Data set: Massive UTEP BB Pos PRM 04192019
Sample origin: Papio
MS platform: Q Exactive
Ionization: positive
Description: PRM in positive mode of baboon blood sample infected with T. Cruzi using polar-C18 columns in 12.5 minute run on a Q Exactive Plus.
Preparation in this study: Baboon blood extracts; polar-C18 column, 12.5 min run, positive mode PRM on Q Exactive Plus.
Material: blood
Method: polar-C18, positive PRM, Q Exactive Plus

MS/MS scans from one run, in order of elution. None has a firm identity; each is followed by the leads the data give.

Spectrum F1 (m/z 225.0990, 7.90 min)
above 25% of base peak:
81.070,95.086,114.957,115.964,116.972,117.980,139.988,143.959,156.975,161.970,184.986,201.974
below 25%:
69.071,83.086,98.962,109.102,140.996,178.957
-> Likely inorganic or metal-containing ion. This scan alone may not settle the call.

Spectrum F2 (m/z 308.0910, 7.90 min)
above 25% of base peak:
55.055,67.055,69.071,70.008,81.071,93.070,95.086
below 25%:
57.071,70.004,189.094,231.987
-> By mass alone: 95.086 C7H11+, 93.070 C7H9+, 81.071 C6H9+, 69.071 C5H9+, 67.055 C5H7+, 57.071 C4H9+, 55.055 C4H7+.

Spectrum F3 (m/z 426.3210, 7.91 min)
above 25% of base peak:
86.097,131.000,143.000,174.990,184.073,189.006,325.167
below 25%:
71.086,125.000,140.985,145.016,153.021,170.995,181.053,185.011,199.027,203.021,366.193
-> By mass alone: 86.097 C5H12N+, 71.086 C5H11+.

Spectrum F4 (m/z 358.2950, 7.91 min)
above 25% of base peak:
55.055 [C4H7+],57.034 [C3H5O+],57.071 [C4H9+],67.055 [C5H7+],69.070 [C5H9+],79.055 [C6H7+],81.071 [C6H9+],83.086 [C6H11+],91.055 [C7H7+],93.070 [C7H9+],95.086 [C7H11+],107.086 [C8H11+],117.960,135.117 [C10H15+],248.246,266.257,340.292,342.196
-> Ion formula probably C20H40NO4+.

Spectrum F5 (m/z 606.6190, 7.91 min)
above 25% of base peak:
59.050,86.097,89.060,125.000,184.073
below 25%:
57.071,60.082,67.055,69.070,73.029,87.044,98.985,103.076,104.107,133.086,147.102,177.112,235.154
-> By mass alone: 104.107 C5H14NO+, 89.060 C4H9O2+, 87.044 C4H7O2+, 86.097 C5H12N+, 73.029 C3H5O2+, 60.082 C3H10N+, 59.050 C3H7O+. Commonly read as 89.060 (polyethylene glycol unit), though other structures fit.

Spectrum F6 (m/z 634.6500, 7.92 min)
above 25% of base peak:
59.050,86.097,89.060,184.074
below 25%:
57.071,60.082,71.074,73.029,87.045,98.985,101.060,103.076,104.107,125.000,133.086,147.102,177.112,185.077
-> By mass alone: 104.107 C5H14NO+, 89.060 C4H9O2+, 87.045 C4H7O2+, 86.097 C5H12N+, 73.029 C3H5O2+, 60.082 C3H10N+, 59.050 C3H7O+, 57.071 C4H9+. Commonly read as 89.060 (polyethylene glycol unit), though other structures fit.

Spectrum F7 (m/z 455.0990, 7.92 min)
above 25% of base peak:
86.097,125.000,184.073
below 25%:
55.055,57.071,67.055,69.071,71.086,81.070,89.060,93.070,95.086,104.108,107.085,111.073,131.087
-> By mass alone: 131.087 C10H11+, 104.108 C5H14NO+, 95.086 C7H11+, 93.070 C7H9+, 89.060 C4H9O2+, 86.097 C5H12N+, 81.070 C6H9+, 71.086 C5H11+, 69.071 C5H9+, 67.055 C5H7+, 57.071 C4H9+, 55.055 C4H7+.

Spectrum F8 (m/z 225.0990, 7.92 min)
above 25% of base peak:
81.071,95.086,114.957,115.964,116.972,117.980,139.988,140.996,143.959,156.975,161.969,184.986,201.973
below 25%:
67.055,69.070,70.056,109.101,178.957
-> Likely inorganic or metal-containing ion. This scan alone may not settle the call.
